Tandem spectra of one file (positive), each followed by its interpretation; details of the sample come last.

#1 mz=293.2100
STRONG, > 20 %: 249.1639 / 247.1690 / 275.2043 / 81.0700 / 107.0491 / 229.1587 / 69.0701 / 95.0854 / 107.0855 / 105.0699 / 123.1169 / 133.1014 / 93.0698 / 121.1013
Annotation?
Precursor loses C2H6O to 247.1690. Low-mass fragments fit 133.1014 C10H13+, 123.1169 C9H15+, 121.1013 C9H13+, 107.0855 C8H11+, 105.0699 C8H9+, 95.0854 C7H11+, 93.0698 C7H9+, 81.0700 C6H9+, 69.0701 C5H9+. Formula: undetermined. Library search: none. It comes off at 179 s.

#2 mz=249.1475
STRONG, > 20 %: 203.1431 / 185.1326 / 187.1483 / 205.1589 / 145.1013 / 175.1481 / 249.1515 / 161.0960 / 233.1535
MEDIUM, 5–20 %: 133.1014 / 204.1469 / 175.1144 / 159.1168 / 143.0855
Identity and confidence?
Precursor loses CO2 to 205.1589, CH2O2 to 203.1431, CH2O2 + H2O to 185.1326, C2H2O3 to 175.1481. Low-mass fragments fit 159.1168 C12H15+, 145.1013 C11H13+, 143.0855 C11H11+, 133.1014 C10H13+. Formula: undetermined. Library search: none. It comes off at 169 s.

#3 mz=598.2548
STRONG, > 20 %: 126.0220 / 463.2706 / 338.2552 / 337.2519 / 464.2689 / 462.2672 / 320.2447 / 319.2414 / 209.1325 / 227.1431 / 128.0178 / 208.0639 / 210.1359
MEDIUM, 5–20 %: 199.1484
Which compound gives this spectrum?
Formula: undetermined. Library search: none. It comes off at 176 s.

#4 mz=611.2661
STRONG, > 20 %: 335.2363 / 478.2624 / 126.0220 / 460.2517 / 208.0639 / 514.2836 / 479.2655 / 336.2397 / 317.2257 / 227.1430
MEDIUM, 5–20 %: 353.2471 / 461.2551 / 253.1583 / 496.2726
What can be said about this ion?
Ion C26H47N2O10S2+, likely [M+NH4]+ of C26H43NO10S2; structure open. Likely class: Steroids and steroid derivatives. It comes off at 171 s.
Annotated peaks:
- m/z 514.2836 C26H44NO7S+ loss of H3NO3S
- m/z 478.2624 C22H40NO10+ loss of C4H7NS2
- m/z 460.2517 C23H40O7S+•
- m/z 227.1430 C16H19O+
- m/z 208.0639 C7H14NO4S+
- m/z 126.0220 C2H8NO3S+

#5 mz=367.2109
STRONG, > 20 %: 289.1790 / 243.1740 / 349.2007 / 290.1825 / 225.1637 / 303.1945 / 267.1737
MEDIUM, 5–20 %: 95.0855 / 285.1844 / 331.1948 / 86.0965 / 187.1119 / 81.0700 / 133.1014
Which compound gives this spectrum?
Precursor loses H2O to 349.2007, CH2O2 + H2O to 303.1945. Low-mass fragments fit 133.1014 C10H13+, 95.0855 C7H11+, 86.0965 C5H12N+, 81.0700 C6H9+. Formula: undetermined. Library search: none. It comes off at 168 s.

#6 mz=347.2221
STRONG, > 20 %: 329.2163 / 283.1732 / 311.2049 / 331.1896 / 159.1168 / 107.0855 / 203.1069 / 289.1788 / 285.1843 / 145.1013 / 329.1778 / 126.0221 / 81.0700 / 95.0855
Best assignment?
Ion C21H31O4+, likely [M+H]+ of C21H30O4; structure open. It comes off at 177 s.
Annotated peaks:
- m/z 331.1896 C20H27O4+ loss of CH4
- m/z 289.1788 C18H25O3+ loss of C3H6O
- m/z 285.1843 C19H25O2+ loss of C2H6O2
- m/z 203.1069 C13H15O2+ loss of C8H16O2
- m/z 159.1168 C12H15+ loss of C9H16O4
- m/z 145.1013 C11H13+
- m/z 107.0855 C8H11+
- m/z 95.0855 C7H11+
- m/z 81.0700 C6H9+
Possible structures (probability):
- 15% Tetrahydrocortisone, CC12CCC(O)CC1CCC1C2C(=O)CC2(C)C1CCC2(O)C(=O)CO as [M+H-H2O]+
- 5% C=CC1(C)CCC2C(O)(CCC3C(C=O)=C(C(=O)OC)CCC32C)C1 as [M+H]+
- 80% not listed

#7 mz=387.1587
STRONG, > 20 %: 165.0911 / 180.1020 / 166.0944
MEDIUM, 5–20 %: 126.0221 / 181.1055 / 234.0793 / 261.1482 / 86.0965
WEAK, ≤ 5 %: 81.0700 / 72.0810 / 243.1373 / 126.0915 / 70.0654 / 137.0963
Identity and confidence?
Low-mass fragments fit 86.0965 C5H12N+. Candidate ion formulas, none certain: C17H27N2O6S+, score 0.32. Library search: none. It comes off at 172 s.

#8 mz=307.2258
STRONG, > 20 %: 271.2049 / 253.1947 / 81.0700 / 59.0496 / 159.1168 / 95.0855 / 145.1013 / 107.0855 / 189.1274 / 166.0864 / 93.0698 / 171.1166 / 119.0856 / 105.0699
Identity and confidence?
Precursor loses 2 H2O to 271.2049, 3 H2O to 253.1947. Low-mass fragments fit 159.1168 C12H15+, 145.1013 C11H13+, 119.0856 C9H11+, 107.0855 C8H11+, 105.0699 C8H9+, 95.0855 C7H11+, 93.0698 C7H9+, 81.0700 C6H9+, 59.0496 C3H7O+. Formula: undetermined. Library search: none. It comes off at 173 s.

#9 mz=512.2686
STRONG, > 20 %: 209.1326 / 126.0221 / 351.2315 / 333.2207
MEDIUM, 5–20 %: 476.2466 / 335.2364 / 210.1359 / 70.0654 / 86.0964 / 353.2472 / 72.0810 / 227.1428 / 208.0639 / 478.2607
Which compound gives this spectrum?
Ion C26H42NO7S+, likely [M+H]+ of C26H41NO7S; structure open. Likely class: Steroids and steroid derivatives. It comes off at 168 s.
Annotated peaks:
- m/z 476.2466 C26H38NO5S+ loss of 2 H2O
- m/z 353.2472 C24H33O2+ loss of C2H9NO5S
- m/z 351.2315 C24H31O2+ loss of C2H11NO5S
- m/z 335.2364 C24H31O+ loss of C2H11NO6S
- m/z 333.2207 C24H29O+ loss of C2H13NO6S
- m/z 227.1428 C16H19O+
- m/z 209.1326 C16H17+
- m/z 208.0639 C7H14NO4S+
- m/z 126.0221 C2H8NO3S+
- m/z 86.0964 C5H12N+
- m/z 72.0810 C4H10N+
- m/z 70.0654 C4H8N+
Possible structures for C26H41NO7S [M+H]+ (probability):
- 11% CC(CCC(=O)NCCS(=O)(=O)O)C1CCC2C3C(O)CC4=CC(=O)CCC4(C)C3CC(O)C12C (in silico)
- 89% not listed

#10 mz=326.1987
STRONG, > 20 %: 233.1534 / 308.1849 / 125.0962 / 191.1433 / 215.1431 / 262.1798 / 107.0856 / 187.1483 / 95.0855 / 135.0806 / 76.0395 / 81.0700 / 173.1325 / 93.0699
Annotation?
Low-mass fragments fit 173.1325 C13H17+, 135.0806 C9H11O+, 125.0962 C8H13O+, 107.0856 C8H11+, 95.0855 C7H11+, 93.0699 C7H9+, 81.0700 C6H9+, 76.0395 C2H6NO2+. Formula: undetermined. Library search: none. It comes off at 177 s.

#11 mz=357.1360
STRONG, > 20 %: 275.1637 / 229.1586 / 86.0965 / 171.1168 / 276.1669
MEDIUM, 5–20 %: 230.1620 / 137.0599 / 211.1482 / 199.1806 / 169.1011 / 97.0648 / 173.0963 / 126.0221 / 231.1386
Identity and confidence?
Low-mass fragments fit 171.1168 C13H15+, 169.1011 C13H13+, 86.0965 C5H12N+. Formula: undetermined. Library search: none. It comes off at 178 s.

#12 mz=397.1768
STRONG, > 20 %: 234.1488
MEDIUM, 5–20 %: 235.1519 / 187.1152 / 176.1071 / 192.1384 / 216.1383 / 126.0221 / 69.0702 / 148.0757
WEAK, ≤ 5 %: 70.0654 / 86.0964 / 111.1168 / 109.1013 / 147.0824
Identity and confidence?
Best ion formula, uncertain: C19H29N2O5S+. This scan alone may not settle the call. It comes off at 171 s.
Annotated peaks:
- m/z 234.1488 C14H20NO2+ loss of C5H9NO3S
- m/z 216.1383 C14H18NO+ loss of C5H11NO4S
- m/z 192.1384 C12H18NO+
- m/z 187.1152 C10H19OS+
- m/z 176.1071 C11H14NO+
- m/z 148.0757 C9H10NO+
- m/z 126.0221 C2H8NO3S+
- m/z 70.0654 C4H8N+
- m/z 69.0702 C5H9+

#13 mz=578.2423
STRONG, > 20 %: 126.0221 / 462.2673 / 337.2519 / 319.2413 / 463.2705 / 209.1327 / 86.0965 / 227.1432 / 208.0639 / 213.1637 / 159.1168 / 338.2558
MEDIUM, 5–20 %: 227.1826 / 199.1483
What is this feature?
Tentatively 3-Sulfocholyltaurine, CC(CCC(=O)NCCS(=O)(=O)O)C1CCC2C3C(O)CC4CC(OS(=O)(=O)O)CCC4(C)C3CC(O)C12C or a related isomer (C26H45NO10S2, [M+H-H2O]+). Likely class: Steroids and steroid derivatives. It comes off at 179 s.
Annotated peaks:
- m/z 337.2519 C24H33O+
- m/z 319.2413 C24H31+
- m/z 227.1826 C14H27S+
- m/z 227.1432 C16H19O+
- m/z 213.1637 C16H21+
- m/z 209.1327 C16H17+
- m/z 208.0639 C7H14NO4S+
- m/z 199.1483 C15H19+
- m/z 159.1168 C12H15+
- m/z 126.0221 C2H8NO3S+
- m/z 86.0965 C5H12N+
Possible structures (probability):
- 20% 3-Sulfocholyltaurine, CC(CCC(=O)NCCS(=O)(=O)O)C1CCC2C3C(O)CC4CC(OS(=O)(=O)O)CCC4(C)C3CC(O)C12C as [M+H-H2O]+
- 7% CC(CCC(=O)NCCS(=O)(=O)O)C1CCC2C3C(OS(=O)(=O)O)CC4CC(O)CCC4(C)C3CC(O)C12C as [M+H-H2O]+
- 6% CC(CCC(=O)NCCS(=O)(=O)O)C1CCC2C3C(O)C=C4CC(OS(=O)(=O)O)CCC4(C)C3CCC12C as [M+H]+
- 67% not listed

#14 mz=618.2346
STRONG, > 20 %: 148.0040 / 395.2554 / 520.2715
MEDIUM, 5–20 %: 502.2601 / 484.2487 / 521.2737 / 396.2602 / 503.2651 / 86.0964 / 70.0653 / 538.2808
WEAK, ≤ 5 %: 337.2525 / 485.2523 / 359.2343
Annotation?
Tentatively 3-Sulfocholyltaurine, CC(CCC(=O)NCCS(=O)(=O)O)C1CCC2C3C(O)CC4CC(OS(=O)(=O)O)CCC4(C)C3CC(O)C12C or a related isomer (C26H45NO10S2, [M+Na]+). Likely class: Steroids and steroid derivatives. It comes off at 178 s.
Annotated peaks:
- m/z 538.2808 C26H45NNaO7S+ loss of SO3
- m/z 520.2715 C26H43NNaO6S+ loss of H2O4S
- m/z 148.0040 C2H7NNaO3S+
- m/z 86.0964 C5H12N+
- m/z 70.0653 C4H8N+
Possible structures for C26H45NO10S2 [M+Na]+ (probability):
- 14% 3-Sulfocholyltaurine, CC(CCC(=O)NCCS(=O)(=O)O)C1CCC2C3C(O)CC4CC(OS(=O)(=O)O)CCC4(C)C3CC(O)C12C
- 9% CC(CCC(=O)NCCS(=O)(=O)O)C1CCC2C3C(OS(=O)(=O)O)CC4CC(O)CCC4(C)C3CC(O)C12C
- 7% CC(CCC(=O)NCCS(=O)(=O)O)C1CCC2C3C(OS(=O)(=O)O)C(O)C4CC(O)CCC4(C)C3CCC12C
- 70% not listed

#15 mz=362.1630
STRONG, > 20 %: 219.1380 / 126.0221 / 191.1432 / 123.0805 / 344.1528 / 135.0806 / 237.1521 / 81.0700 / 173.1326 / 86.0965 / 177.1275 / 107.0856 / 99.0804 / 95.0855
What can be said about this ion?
Best ion formula, uncertain: C16H28NO6S+. It comes off at 172 s.
Annotated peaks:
- m/z 344.1528 C16H26NO5S+ loss of H2O
- m/z 237.1521 C11H25O3S+ loss of C5H3NO3
- m/z 219.1380 C14H19O2+ loss of C2H9NO4S
- m/z 191.1432 C13H19O+ loss of C3H9NO5S
- m/z 177.1275 C12H17O+ loss of C4H11NO5S
- m/z 173.1326 C13H17+ loss of C3H11NO6S
- m/z 135.0806 C9H11O+
- m/z 126.0221 C2H8NO3S+
- m/z 123.0805 C8H11O+
- m/z 107.0856 C8H11+
- m/z 99.0804 C6H11O+
- m/z 95.0855 C7H11+
- m/z 86.0965 C5H12N+
- m/z 81.0700 C6H9+

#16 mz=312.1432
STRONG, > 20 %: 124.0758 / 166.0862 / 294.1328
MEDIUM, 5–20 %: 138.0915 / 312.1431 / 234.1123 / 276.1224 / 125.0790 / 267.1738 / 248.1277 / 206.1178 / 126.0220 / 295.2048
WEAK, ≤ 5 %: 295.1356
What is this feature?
Ion C15H22NO6+, likely [M+H]+ of C15H21NO6; structure open. It comes off at 164 s.
Annotated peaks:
- m/z 312.1431 C15H22NO6+ precursor
- m/z 294.1328 C15H20NO5+ loss of H2O
- m/z 276.1224 C15H18NO4+ loss of 2 H2O
- m/z 248.1277 C14H18NO3+ loss of CH2O2 + H2O
- m/z 234.1123 C13H16NO3+ loss of C2H6O3
- m/z 206.1178 C12H16NO2+ loss of C3H6O4
- m/z 166.0862 C9H12NO2+ loss of C6H10O4
- m/z 138.0915 C8H12NO+ loss of C7H10O5
- m/z 124.0758 C7H10NO+ loss of C8H12O5
Possible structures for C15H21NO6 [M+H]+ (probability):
- 14% Domoic acid, CC(=CC=CC(C)C(=O)O)C1CNC(C(=O)O)C1CC(=O)O
- 86% not listed

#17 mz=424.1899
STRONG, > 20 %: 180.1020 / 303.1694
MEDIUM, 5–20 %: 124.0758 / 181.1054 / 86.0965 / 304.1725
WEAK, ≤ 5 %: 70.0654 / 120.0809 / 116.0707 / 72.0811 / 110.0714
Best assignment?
Low-mass fragments fit 124.0758 C7H10NO+, 86.0965 C5H12N+. Candidate ion formulas, none certain: C20H30N3O5S+, score 0.43. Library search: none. It comes off at 168 s.

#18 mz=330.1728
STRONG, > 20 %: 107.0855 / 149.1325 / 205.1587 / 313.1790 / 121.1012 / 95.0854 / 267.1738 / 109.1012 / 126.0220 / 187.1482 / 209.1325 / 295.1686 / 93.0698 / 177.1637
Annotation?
Best ion formula, uncertain: C16H28NO4S+. This scan alone may not settle the call. It comes off at 174 s.
Annotated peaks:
- m/z 205.1587 C14H21O+ loss of C2H7NO3S
- m/z 187.1482 C14H19+ loss of C2H9NO4S
- m/z 177.1637 C13H21+ loss of C3H7NO4S
- m/z 149.1325 C11H17+ loss of C5H11NO4S
- m/z 126.0220 C2H8NO3S+
- m/z 121.1012 C9H13+
- m/z 109.1012 C8H13+
- m/z 107.0855 C8H11+
- m/z 95.0854 C7H11+
- m/z 93.0698 C7H9+

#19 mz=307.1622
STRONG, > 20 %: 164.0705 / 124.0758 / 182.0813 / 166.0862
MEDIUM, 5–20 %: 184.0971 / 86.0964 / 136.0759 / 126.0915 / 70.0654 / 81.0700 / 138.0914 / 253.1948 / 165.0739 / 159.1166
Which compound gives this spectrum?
Low-mass fragments fit 138.0914 C8H12NO+, 136.0759 C8H10NO+, 126.0915 C7H12NO+, 124.0758 C7H10NO+, 86.0964 C5H12N+, 81.0700 C6H9+, 70.0654 C4H8N+. Formula: undetermined. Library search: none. It comes off at 166 s.

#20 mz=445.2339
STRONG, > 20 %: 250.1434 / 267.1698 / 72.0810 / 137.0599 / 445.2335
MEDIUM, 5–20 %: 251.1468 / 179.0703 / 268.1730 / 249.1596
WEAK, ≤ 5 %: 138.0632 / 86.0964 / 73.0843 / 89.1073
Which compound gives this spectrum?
Tentatively JBIR-94, COc1cc(CCC(=O)NCCCCNC(=O)CCc2ccc(O)c(OC)c2)ccc1O (C24H32N2O6, [M+H]+). Likely class: Phenols. It comes off at 174 s.
Annotated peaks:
- m/z 445.2335 C24H33N2O6+ precursor
- m/z 267.1698 C14H23N2O3+ loss of C10H10O3
- m/z 250.1434 C14H20NO3+ loss of C10H13NO3
- m/z 249.1596 C14H21N2O2+ loss of C10H12O4
- m/z 179.0703 C10H11O3+
- m/z 137.0599 C8H9O2+
- m/z 72.0810 C4H10N+
Possible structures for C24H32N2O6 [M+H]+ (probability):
- 70% JBIR-94, COc1cc(CCC(=O)NCCCCNC(=O)CCc2ccc(O)c(OC)c2)ccc1O
- 30% not listed

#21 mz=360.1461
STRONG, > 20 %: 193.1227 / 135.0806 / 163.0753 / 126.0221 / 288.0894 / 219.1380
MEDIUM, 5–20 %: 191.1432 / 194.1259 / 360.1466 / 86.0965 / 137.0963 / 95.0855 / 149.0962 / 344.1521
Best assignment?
Ion C16H26NO6S+, likely [M+H]+ of C16H25NO6S; structure open. This scan alone may not settle the call. It comes off at 175 s.
Annotated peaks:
- m/z 360.1466 C16H26NO6S+ precursor
- m/z 288.0894 C12H18NO5S+ loss of C4H8O
- m/z 219.1380 C14H19O2+ loss of C2H7NO4S
- m/z 193.1227 C12H17O2+ loss of C4H9NO4S
- m/z 191.1432 C13H19O+ loss of C3H7NO5S
- m/z 163.0753 C10H11O2+ loss of C6H15NO4S
- m/z 149.0962 C10H13O+
- m/z 137.0963 C9H13O+
- m/z 135.0806 C9H11O+
- m/z 126.0221 C2H8NO3S+
- m/z 95.0855 C7H11+
- m/z 86.0965 C5H12N+
Possible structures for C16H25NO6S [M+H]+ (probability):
- 14% COc1cc(CCCCCCC(=O)NCCS(=O)(=O)O)ccc1O (in silico)
- 86% not listed

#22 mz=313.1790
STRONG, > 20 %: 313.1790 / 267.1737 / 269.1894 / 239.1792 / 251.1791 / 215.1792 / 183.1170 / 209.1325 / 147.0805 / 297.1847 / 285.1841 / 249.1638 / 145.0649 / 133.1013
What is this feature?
Precursor loses CO to 285.1841, CO2 to 269.1894, CH2O2 to 267.1737, C2H2O3 to 239.1792. Low-mass fragments fit 133.1013 C10H13+. Formula: undetermined. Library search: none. It comes off at 179 s.

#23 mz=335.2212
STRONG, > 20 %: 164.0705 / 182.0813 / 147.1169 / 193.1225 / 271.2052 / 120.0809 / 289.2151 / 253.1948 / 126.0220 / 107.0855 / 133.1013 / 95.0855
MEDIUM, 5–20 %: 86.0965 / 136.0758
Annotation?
Precursor loses CH2O2 to 289.2151, CH2O2 + H2O to 271.2052. Low-mass fragments fit 147.1169 C11H15+, 133.1013 C10H13+, 120.0809 C8H10N+, 107.0855 C8H11+, 95.0855 C7H11+, 86.0965 C5H12N+. Formula: undetermined. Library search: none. It comes off at 167 s.

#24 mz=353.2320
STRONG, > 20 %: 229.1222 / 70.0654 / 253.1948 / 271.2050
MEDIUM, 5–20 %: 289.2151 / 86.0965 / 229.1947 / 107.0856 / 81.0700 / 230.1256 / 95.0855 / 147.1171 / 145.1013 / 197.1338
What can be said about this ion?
Precursor loses CH2O2 + H2O to 289.2151. Low-mass fragments fit 147.1171 C11H15+, 145.1013 C11H13+, 107.0856 C8H11+, 95.0855 C7H11+, 86.0965 C5H12N+, 81.0700 C6H9+, 70.0654 C4H8N+. Formula: undetermined. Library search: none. It comes off at 169 s.

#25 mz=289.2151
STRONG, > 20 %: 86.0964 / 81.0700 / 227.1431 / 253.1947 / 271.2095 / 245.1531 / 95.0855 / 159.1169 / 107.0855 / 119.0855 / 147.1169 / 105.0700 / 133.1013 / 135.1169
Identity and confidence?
Precursor loses 2 H2O to 253.1947. Low-mass fragments fit 159.1169 C12H15+, 147.1169 C11H15+, 135.1169 C10H15+, 133.1013 C10H13+, 119.0855 C9H11+, 107.0855 C8H11+, 105.0700 C8H9+, 95.0855 C7H11+, 86.0964 C5H12N+, 81.0700 C6H9+. Formula: undetermined. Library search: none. It comes off at 172 s.

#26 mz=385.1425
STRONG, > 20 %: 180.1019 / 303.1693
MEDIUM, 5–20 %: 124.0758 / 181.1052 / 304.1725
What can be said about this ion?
Low-mass fragments fit 124.0758 C7H10NO+. Candidate ion formulas, none certain: C17H25N2O6S+, score 0.47. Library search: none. It comes off at 164 s.

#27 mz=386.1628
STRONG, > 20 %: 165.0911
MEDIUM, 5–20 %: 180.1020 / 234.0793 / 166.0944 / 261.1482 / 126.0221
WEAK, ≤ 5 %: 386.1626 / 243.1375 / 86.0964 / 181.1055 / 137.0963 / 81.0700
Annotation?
Tentatively alpha-CEHC taurine, Cc1c(C)c2c(c(C)c1O)CCC(C)(CCC(=O)NCCS(=O)(=O)O)O2 (C18H27NO6S, [M+H]+). Likely class: Benzopyrans. It comes off at 173 s.
Annotated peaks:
- m/z 386.1626 C18H28NO6S+ precursor
- m/z 261.1482 C16H21O3+ loss of C2H7NO3S
- m/z 234.0793 C9H16NO4S+ loss of C9H12O2
- m/z 180.1020 C10H14NO2+
- m/z 165.0911 C10H13O2+
- m/z 126.0221 C2H8NO3S+
Possible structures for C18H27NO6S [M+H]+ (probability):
- 67% alpha-CEHC taurine, Cc1c(C)c2c(c(C)c1O)CCC(C)(CCC(=O)NCCS(=O)(=O)O)O2
- 33% not listed

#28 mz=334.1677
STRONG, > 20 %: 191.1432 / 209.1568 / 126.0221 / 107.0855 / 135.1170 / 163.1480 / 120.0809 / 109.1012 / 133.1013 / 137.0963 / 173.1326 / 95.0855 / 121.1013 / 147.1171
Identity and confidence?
Tentatively the lipid FA 13:2;O amide of taurine (C15H27NO5S, [M+H]+). It comes off at 174 s.
Annotated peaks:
- m/z 191.1432 C13H19O+ loss of C2H9NO4S
- m/z 173.1326 C13H17+ loss of C2H11NO5S
- m/z 163.1480 C12H19+ loss of C3H9NO5S
- m/z 147.1171 C11H15+ loss of C4H13NO5S
- m/z 137.0963 C9H13O+ loss of C6H15NO4S
- m/z 135.1170 C10H15+ loss of C5H13NO5S
- m/z 133.1013 C10H13+
- m/z 126.0221 C2H8NO3S+
- m/z 121.1013 C9H13+
- m/z 120.0809 C8H10N+
- m/z 109.1012 C8H13+
- m/z 107.0855 C8H11+
- m/z 95.0855 C7H11+

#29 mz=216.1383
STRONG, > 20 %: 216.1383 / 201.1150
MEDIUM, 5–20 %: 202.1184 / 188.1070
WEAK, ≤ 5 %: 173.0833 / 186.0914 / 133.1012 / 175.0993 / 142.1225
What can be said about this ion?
Ion C14H18NO+, likely [M+H]+ of C14H17NO; structure open. It comes off at 165 s.
Annotated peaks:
- m/z 216.1383 C14H18NO+ precursor
- m/z 201.1150 C13H15NO+•
- m/z 188.1070 C12H14NO+ loss of C2H4
Possible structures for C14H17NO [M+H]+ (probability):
- 6% 6-methoxy-4a-methyl-1,2,3,4-tetrahydrocarbazole, COc1ccc2c(c1)C1(C)CCCCC1=N2
- 5% 7-methoxy-9-methyl-1,2,3,4-tetrahydrocarbazole, COc1ccc2c3c(n(C)c2c1)CCCC3
- 5% 8-methoxy-5-methyl-2,3,4,9-tetrahydro-1H-carbazole, COc1ccc(C)c2c3c([nH]c12)CCCC3
- 4% COc1cc2c3c(c1)c(C)c(C)n3CCC2
- 4% 8-methoxy-9-methyl-1,2,3,4-tetrahydrocarbazole, COc1cccc2c3c(n(C)c12)CCCC3
- 76% not listed

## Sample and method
Organism: Mus musculus
Mass spectrometer: Q-Exactive
Preparation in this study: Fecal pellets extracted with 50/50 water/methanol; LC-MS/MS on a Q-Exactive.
Run details: treatment: room air control; medium: high-fat diet; setting: On counter; extract: 50/50 water/methanol; time: collection 4; cage: 7; genotype: LDLR knockout; material: feces; dose: 6 weeks; latitude and longitude as deposited: 32.84 N, 117.26 W
Dataset: Mouse Fecal Metabolites
Keywords: Mouse, Fecal, Feces
